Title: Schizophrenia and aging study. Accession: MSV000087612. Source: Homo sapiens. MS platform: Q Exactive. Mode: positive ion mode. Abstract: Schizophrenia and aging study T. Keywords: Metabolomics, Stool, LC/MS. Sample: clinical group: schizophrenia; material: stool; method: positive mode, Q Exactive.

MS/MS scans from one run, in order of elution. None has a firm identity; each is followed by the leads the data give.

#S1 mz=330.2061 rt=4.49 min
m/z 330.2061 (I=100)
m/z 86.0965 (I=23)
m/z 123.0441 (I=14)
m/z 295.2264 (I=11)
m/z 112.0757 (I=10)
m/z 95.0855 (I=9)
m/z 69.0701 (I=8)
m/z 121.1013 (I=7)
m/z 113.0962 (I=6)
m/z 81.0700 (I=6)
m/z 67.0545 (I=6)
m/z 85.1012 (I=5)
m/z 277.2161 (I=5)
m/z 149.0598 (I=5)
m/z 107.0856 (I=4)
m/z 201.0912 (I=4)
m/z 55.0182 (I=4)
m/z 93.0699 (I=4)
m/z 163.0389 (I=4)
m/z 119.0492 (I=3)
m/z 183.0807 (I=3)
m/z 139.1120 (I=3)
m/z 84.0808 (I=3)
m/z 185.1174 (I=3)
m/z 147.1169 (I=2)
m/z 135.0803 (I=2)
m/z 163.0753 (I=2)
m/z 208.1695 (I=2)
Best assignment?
Likely formula C20H27NO3 ([M+H]+, ion C20H28NO3+). Confidence 0.88.
Fragment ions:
55.0182 C3H3O+
67.0545 C5H7+
69.0701 C5H9+
81.0700 C6H9+
84.0808 C5H10N+
85.1012 C6H13+
86.0965 C5H12N+
93.0699 C7H9+
95.0855 C7H11+
107.0856 C8H11+
112.0757 C6H10NO+
113.0962 C7H13O+
119.0492 C8H7O+
121.1013 C9H13+
123.0441 C7H7O2+
135.0803 C9H11O+
139.1120 C9H15O+
147.1169 C11H15+
149.0598 C9H9O2+
163.0389 C9H7O3+
163.0753 C10H11O2+
183.0807 C13H11O+
185.1174 C10H17O3+
201.0912 C13H13O2+
208.1695 C13H22NO+
330.2061 C20H28NO3+ (precursor)
Structure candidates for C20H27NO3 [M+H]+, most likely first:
O=C(C=CCCCCC=Cc1ccc(O)c(O)c1)N1CCCCC1 (in silico) (22%)
none of these (78%)

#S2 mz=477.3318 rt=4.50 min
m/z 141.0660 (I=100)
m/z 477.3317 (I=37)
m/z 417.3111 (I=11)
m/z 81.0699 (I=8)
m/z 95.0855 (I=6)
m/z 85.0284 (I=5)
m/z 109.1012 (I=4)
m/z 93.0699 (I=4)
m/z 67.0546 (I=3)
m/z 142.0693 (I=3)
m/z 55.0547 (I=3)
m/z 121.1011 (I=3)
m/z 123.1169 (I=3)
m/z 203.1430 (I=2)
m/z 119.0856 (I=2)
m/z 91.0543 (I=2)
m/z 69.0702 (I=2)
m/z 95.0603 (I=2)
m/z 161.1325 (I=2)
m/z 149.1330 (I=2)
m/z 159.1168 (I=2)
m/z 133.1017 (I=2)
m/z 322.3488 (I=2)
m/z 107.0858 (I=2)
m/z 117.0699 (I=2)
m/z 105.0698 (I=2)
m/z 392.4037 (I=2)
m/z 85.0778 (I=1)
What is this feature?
Losses from the precursor: C2H4O2 to 417.3111. Tentative formulas, best first: C27H45N2O5+ 0.82. If C27H45N2O5+: assigned ions: 417.3111 C25H41N2O3+, 141.0660 C6H9N2O2+, 109.1012 C8H13+, 95.0855 C7H11+, 85.0284 C4H5O2+, 81.0699 C6H9+.

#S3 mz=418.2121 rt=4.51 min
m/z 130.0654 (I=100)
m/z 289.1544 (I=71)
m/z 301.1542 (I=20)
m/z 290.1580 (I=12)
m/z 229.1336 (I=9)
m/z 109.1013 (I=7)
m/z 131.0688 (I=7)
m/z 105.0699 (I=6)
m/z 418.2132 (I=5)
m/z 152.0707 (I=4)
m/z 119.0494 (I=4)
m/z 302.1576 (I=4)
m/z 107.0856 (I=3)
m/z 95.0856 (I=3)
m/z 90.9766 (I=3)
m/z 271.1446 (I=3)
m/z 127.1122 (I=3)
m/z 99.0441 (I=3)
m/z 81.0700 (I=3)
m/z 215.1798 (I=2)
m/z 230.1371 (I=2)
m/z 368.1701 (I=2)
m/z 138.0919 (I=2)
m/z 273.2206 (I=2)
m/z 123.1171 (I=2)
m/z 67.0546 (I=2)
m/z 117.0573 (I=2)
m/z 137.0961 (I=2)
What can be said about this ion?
Likely formula C25H27N3O3 ([M+H]+, ion C25H28N3O3+). Confidence 0.87.
Fragment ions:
105.0699 C8H9+
109.1013 C8H13+
130.0654 C9H8N+
229.1336 C14H17N2O+
289.1544 C16H21N2O3+
301.1542 C17H21N2O3+
418.2132 C25H28N3O3+ (precursor)

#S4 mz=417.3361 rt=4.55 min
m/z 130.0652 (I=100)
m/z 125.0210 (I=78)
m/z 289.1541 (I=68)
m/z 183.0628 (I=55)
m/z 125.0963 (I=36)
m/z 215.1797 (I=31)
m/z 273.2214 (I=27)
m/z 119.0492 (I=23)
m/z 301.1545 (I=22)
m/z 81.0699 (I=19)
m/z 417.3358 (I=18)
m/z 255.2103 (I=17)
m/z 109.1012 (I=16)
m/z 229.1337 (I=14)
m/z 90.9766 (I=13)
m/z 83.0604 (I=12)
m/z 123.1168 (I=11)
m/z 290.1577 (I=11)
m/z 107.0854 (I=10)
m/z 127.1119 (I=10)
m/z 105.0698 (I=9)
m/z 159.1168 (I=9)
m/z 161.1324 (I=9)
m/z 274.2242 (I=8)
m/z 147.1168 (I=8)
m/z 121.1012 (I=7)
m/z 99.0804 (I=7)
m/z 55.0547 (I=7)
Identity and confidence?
The ion is C27H45O3+. A better scan would help confirm this. Much of the strong signal is not assigned to this ion.

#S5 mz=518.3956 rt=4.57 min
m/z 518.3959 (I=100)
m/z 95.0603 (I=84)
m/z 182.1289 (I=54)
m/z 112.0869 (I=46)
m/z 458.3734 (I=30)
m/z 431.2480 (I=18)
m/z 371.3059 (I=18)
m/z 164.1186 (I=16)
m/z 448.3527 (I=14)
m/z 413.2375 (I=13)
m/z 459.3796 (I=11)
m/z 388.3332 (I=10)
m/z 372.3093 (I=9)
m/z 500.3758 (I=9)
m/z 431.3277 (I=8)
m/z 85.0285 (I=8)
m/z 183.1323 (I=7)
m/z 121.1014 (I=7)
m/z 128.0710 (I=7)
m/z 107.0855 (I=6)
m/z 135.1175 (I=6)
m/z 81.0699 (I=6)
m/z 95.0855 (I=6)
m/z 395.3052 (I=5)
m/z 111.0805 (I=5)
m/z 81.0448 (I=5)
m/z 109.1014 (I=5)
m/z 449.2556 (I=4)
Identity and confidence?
Fragments with one fitting formula: 164.1186 C9H14N3+, 128.0710 C6H10NO2+, 121.1014 C9H13+, 112.0869 C5H10N3+, 111.0805 C7H11O+, 109.1014 C8H13+, 107.0855 C8H11+, 95.0855 C7H11+, 95.0603 C5H7N2+, 85.0285 C4H5O2+, 81.0699 C6H9+, 81.0448 C4H5N2+. Tentative formulas, best first: C30H52N3O4+ 0.21.

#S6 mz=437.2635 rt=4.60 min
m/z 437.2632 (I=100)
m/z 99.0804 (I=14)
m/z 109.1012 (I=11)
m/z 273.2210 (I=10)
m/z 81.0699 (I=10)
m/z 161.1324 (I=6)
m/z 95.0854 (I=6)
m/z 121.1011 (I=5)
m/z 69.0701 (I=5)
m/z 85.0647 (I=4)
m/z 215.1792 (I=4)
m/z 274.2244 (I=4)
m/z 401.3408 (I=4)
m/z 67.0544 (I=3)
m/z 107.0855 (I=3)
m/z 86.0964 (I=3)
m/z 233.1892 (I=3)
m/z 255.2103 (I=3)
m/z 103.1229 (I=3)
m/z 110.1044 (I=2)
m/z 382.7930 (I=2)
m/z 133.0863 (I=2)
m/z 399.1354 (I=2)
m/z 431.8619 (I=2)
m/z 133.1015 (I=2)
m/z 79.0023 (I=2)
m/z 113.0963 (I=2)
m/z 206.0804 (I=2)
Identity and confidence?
Fragments with one fitting formula: 161.1324 C12H17+, 133.1015 C10H13+, 133.0863 C6H13O3+, 121.1011 C9H13+, 113.0963 C7H13O+, 109.1012 C8H13+, 107.0855 C8H11+, 103.1229 C5H15N2+, 99.0804 C6H11O+, 95.0854 C7H11+, 86.0964 C5H12N+, 85.0647 C5H9O+, 81.0699 C6H9+, 69.0701 C5H9+, 67.0544 C5H7+. Commonly read as 133.0863 (polyethylene glycol unit), 86.0964 (leucine or isoleucine immonium), though other structures fit. Tentative formulas, best first: C23H37N2O6+ 0.14.

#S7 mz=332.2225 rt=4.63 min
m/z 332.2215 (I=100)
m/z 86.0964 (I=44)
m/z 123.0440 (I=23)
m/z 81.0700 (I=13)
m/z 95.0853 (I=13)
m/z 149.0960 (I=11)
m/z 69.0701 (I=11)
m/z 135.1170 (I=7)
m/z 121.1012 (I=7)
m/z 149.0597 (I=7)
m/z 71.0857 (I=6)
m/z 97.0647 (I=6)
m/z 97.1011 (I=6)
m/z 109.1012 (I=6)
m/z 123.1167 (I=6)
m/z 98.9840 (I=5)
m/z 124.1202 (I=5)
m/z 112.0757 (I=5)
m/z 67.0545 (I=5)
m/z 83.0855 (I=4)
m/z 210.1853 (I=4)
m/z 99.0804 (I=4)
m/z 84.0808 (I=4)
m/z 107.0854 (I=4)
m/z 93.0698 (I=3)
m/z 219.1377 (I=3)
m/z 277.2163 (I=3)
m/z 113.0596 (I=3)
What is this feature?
Tentative composition C20H30NO3+. Confidence 0.75.
Fragment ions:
67.0545 C5H7+
69.0701 C5H9+
71.0857 C5H11+
81.0700 C6H9+
83.0855 C6H11+
84.0808 C5H10N+
86.0964 C5H12N+
93.0698 C7H9+
95.0853 C7H11+
97.0647 C6H9O+
97.1011 C7H13+
99.0804 C6H11O+
107.0854 C8H11+
109.1012 C8H13+
112.0757 C6H10NO+
113.0596 C6H9O2+
121.1012 C9H13+
123.0440 C7H7O2+
123.1167 C9H15+
135.1170 C10H15+
149.0597 C9H9O2+
149.0960 C10H13O+
210.1853 C13H24NO+
219.1377 C14H19O2+
277.2163 C18H29O2+
332.2215 C20H30NO3+ (precursor)

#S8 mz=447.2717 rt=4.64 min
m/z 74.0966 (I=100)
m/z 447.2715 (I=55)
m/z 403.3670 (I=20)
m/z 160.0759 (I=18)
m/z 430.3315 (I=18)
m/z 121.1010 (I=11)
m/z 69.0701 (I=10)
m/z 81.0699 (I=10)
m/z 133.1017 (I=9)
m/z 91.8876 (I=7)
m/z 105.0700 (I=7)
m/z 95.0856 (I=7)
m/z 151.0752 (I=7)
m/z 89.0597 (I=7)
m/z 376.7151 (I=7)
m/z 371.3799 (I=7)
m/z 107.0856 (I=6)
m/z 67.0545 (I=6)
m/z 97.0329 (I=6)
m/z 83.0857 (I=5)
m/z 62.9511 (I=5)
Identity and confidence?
Tentative composition C24H40NaO6+. This ion alone may not settle the call. Much of the strong signal is not assigned to this ion.
